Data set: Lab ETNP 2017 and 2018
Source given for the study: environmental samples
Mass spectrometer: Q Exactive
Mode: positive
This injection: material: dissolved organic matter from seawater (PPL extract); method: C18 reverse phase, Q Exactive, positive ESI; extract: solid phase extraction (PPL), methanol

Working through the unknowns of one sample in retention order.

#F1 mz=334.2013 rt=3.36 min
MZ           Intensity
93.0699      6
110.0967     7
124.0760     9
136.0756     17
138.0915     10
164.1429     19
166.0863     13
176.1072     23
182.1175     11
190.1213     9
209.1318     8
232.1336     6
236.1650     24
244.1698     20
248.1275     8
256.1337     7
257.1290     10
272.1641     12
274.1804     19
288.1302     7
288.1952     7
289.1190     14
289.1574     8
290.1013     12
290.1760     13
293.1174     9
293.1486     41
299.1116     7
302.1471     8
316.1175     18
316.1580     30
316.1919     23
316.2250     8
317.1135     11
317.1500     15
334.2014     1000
Tentative composition C19H28NO4+.

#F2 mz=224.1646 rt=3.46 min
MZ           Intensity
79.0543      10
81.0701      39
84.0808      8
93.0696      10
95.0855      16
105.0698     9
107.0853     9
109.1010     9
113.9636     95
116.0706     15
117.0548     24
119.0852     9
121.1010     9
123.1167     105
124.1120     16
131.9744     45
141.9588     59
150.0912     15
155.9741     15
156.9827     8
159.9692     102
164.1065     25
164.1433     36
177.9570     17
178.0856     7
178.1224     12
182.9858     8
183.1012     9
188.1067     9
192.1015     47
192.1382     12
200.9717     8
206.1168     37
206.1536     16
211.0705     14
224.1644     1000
Tentative composition C13H22NO2+. This ion alone may not settle the call.

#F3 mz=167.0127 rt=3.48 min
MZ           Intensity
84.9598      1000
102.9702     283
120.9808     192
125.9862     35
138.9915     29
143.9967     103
Likely inorganic or metal-containing ion.

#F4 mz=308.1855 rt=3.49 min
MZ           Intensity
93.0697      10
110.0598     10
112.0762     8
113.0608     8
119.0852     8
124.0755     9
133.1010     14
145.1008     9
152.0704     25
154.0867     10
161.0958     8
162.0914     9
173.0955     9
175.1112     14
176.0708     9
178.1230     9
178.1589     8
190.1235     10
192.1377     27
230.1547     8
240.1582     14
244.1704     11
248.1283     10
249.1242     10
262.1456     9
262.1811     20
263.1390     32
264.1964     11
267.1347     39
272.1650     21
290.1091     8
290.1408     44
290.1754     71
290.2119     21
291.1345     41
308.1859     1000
Ion C17H26NO4+, likely [M+H]+ of C17H25NO4; structure open.
Assigned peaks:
  93.0697 = C7H9+
  110.0598 = C6H8NO+
  112.0762 = C6H10NO+
  119.0852 = C9H11+
  124.0755 = C7H10NO+
  133.1010 = C10H13+
  145.1008 = C11H13+
  152.0704 = C8H10NO2+
  154.0867 = C8H12NO2+
  161.0958 = C11H13O+
  162.0914 = C10H12NO+
  173.0955 = C12H13O+
  175.1112 = C12H15O+
  176.0708 = C10H10NO2+
  178.1230 = C11H16NO+
  178.1589 = C12H20N+
  190.1235 = C12H16NO+
  192.1377 = C12H18NO+
  230.1547 = C15H20NO+ (loss of C2H6O3)
  244.1704 = C16H22NO+ (loss of CH2O2 + H2O)
  248.1283 = C14H18NO3+ (loss of C3H8O)
  262.1811 = C16H24NO2+ (loss of CH2O2)
  264.1964 = C16H26NO2+ (loss of CO2)
  272.1650 = C17H22NO2+ (loss of 2 H2O)
  290.1754 = C17H24NO3+ (loss of H2O)
  308.1859 = precursor

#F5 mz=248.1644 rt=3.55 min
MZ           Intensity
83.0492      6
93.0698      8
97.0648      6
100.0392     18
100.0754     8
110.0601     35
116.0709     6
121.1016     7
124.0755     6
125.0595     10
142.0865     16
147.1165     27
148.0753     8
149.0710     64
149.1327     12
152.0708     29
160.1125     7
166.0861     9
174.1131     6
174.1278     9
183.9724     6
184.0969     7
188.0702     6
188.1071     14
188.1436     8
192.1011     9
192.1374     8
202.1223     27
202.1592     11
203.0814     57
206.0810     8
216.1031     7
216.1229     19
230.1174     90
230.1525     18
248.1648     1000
Tentative composition C15H22NO2+.

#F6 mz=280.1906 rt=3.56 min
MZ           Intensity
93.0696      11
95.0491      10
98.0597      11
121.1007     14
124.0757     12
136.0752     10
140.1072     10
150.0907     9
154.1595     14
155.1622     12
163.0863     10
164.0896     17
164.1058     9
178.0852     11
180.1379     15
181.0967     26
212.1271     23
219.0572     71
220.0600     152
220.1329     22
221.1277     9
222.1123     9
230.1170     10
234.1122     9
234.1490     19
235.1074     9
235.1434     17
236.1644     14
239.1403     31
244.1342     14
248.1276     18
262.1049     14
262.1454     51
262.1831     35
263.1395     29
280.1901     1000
Tentative composition C16H26NO3+.

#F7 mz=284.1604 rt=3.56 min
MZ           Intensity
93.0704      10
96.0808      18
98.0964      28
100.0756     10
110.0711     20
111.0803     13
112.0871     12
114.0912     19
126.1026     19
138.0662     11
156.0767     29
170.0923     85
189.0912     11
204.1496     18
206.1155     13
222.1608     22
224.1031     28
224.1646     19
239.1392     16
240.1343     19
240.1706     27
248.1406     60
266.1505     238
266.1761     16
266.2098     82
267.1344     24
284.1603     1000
Tentative composition C13H22N3O4+.
Assigned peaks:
  93.0704 = C7H9+
  96.0808 = C6H10N+
  98.0964 = C6H12N+
  100.0756 = C5H10NO+
  110.0711 = C5H8N3+
  111.0803 = C7H11O+
  112.0871 = C5H10N3+
  114.0912 = C6H12NO+
  126.1026 = C6H12N3+
  138.0662 = C6H8N3O+
  156.0767 = C6H10N3O2+
  170.0923 = C7H12N3O2+
  189.0912 = C12H13O2+ (loss of CH9N3O2)
  204.1496 = C12H18N3+ (loss of CH4O4)
  222.1608 = C12H20N3O+ (loss of CH2O3)
  224.1031 = C10H14N3O3+ (loss of C3H8O)
  239.1392 = C12H19N2O3+ (loss of CH3NO)
  240.1343 = C11H18N3O3+ (loss of C2H4O)
  240.1706 = C12H22N3O2+ (loss of CO2)
  266.1505 = C13H20N3O3+ (loss of H2O)
  267.1344 = C13H19N2O4+ (loss of NH3)
  284.1603 = precursor

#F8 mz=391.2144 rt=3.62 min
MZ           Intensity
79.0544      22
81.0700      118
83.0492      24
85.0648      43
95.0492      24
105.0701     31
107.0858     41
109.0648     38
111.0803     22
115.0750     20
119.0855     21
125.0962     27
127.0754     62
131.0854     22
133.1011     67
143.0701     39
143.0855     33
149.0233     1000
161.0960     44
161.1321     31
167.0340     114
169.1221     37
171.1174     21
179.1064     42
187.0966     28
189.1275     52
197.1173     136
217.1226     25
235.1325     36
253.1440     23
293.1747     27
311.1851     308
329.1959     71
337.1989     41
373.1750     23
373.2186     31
Fragments with one fitting formula: 133.1011 C10H13+, 127.0754 C7H11O2+, 81.0700 C6H9+. Candidate ion formulas, none certain: C19H35O6S+ (score 0.42, explains 90%). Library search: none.

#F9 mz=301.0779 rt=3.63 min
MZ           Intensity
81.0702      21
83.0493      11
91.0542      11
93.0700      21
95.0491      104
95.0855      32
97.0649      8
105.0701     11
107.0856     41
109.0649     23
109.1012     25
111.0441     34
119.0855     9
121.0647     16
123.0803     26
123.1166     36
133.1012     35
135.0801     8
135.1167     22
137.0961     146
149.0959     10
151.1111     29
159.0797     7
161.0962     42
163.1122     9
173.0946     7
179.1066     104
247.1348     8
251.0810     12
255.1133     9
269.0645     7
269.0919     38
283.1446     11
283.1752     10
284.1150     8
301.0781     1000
Fragments with one fitting formula: 149.0959 C10H13O+, 137.0961 C9H13O+, 135.0801 C9H11O+, 123.0803 C8H11O+, 121.0647 C8H9O+, 119.0855 C9H11+, 111.0441 C6H7O2+, 109.0649 C7H9O+, 107.0856 C8H11+, 105.0701 C8H9+, 97.0649 C6H9O+, 95.0855 C7H11+, 95.0491 C6H7O+, 93.0700 C7H9+, 91.0542 C7H7+, 83.0493 C5H7O+, 81.0702 C6H9+. Formula: undetermined. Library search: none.

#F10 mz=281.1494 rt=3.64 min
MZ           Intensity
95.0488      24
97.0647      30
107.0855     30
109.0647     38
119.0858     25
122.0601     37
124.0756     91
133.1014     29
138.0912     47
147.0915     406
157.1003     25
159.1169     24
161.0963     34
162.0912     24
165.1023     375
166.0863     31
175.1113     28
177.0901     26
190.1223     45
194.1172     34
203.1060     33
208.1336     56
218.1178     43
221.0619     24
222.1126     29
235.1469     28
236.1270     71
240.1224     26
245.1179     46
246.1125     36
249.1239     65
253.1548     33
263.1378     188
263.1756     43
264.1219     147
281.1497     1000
Tentative composition C14H21N2O4+.
Assigned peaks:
  95.0488 = C6H7O+
  97.0647 = C6H9O+
  107.0855 = C8H11+
  109.0647 = C7H9O+
  119.0858 = C9H11+
  122.0601 = C7H8NO+
  124.0756 = C7H10NO+
  133.1014 = C10H13+
  138.0912 = C8H12NO+
  147.0915 = C9H11N2+
  157.1003 = C12H13+
  159.1169 = C12H15+
  161.0963 = C11H13O+
  162.0912 = C10H12NO+
  165.1023 = C9H13N2O+
  166.0863 = C9H12NO2+
  175.1113 = C12H15O+
  177.0901 = C11H13O2+
  190.1223 = C12H16NO+ (loss of C2H5NO3)
  194.1172 = C11H16NO2+ (loss of C3H5NO2)
  203.1060 = C13H15O2+ (loss of CH6N2O2)
  208.1336 = C12H18NO2+ (loss of C2H3NO2)
  218.1178 = C13H16NO2+ (loss of CH5NO2)
  222.1126 = C12H16NO3+ (loss of C2H5NO)
  240.1224 = C12H18NO4+ (loss of C2H3N)
  246.1125 = C14H16NO3+ (loss of H2O + NH3)
  249.1239 = C13H17N2O3+ (loss of CH4O)
  253.1548 = C13H21N2O3+ (loss of CO)
  281.1497 = precursor

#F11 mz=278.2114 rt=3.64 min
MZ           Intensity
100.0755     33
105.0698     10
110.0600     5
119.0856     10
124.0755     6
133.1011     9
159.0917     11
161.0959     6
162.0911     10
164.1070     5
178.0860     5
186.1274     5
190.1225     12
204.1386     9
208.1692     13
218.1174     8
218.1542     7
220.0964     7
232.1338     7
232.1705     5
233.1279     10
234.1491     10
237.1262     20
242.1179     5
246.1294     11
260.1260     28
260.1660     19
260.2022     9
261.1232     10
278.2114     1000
Tentative composition C17H28NO2+.
Assigned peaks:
  100.0755 = C5H10NO+
  105.0698 = C8H9+
  110.0600 = C6H8NO+
  119.0856 = C9H11+
  124.0755 = C7H10NO+
  133.1011 = C10H13+
  161.0959 = C11H13O+
  162.0911 = C10H12NO+
  164.1070 = C10H14NO+
  178.0860 = C10H12NO2+
  190.1225 = C12H16NO+ (loss of C5H12O)
  204.1386 = C13H18NO+ (loss of C4H10O)
  208.1692 = C13H22NO+ (loss of C4H6O)
  218.1542 = C14H20NO+ (loss of C3H8O)
  232.1705 = C15H22NO+ (loss of C2H6O)
  234.1491 = C14H20NO2+ (loss of C3H8)
  278.2114 = precursor

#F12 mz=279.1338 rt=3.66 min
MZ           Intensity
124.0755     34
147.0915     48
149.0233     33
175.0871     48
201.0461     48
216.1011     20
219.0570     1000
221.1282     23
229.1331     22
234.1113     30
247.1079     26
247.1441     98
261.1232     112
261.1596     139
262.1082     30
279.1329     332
Tentative composition C14H19N2O4+. This scan alone may not settle the call.

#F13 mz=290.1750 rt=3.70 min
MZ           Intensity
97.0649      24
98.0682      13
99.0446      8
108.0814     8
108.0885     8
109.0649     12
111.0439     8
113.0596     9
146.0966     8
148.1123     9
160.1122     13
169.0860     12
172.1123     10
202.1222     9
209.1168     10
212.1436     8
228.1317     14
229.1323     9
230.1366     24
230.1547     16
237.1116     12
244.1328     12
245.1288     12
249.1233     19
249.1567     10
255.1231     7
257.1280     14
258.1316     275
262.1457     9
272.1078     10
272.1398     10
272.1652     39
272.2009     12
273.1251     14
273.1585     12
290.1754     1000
Tentative composition C17H24NO3+. This scan alone may not settle the call.

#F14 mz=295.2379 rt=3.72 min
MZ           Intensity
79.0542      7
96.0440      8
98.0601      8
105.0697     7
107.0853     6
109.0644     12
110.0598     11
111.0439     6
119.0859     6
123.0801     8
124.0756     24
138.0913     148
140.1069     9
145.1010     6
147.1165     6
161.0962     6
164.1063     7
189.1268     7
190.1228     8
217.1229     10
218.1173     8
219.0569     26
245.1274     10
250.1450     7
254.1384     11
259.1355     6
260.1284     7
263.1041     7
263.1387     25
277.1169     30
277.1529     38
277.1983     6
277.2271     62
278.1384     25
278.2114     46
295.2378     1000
Tentative composition C17H31N2O2+.
Assigned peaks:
  79.0542 = C6H7+
  96.0440 = C5H6NO+
  98.0601 = C5H8NO+
  105.0697 = C8H9+
  107.0853 = C8H11+
  109.0644 = C7H9O+
  110.0598 = C6H8NO+
  111.0439 = C6H7O2+
  119.0859 = C9H11+
  123.0801 = C8H11O+
  124.0756 = C7H10NO+
  138.0913 = C8H12NO+
  140.1069 = C8H14NO+
  147.1165 = C11H15+
  164.1063 = C10H14NO+
  277.2271 = C17H29N2O+ (loss of H2O)
  278.2114 = C17H28NO2+ (loss of NH3)
  295.2378 = precursor

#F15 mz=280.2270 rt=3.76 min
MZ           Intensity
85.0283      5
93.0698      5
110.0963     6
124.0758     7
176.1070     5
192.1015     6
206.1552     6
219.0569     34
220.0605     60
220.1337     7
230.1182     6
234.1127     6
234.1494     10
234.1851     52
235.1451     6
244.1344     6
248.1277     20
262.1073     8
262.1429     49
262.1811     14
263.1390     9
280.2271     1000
Tentative composition C17H30NO2+. This spectrum alone may not be enough to confirm it.

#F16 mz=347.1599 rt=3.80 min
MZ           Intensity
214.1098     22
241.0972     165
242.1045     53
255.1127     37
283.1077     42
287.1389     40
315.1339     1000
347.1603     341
[M+H]+ of C18H22N2O5; a weak lead is COc1cc(-c2nc3c(n2O)C(=O)CC(C)(C)C3)cc(OC)c1OC or something close to it.
Assigned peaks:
  241.0972 = C14H13N2O2+
  283.1077 = C16H15N2O3+ (loss of C2H8O2)
  315.1339 = C17H19N2O4+ (loss of CH4O)
  347.1603 = precursor
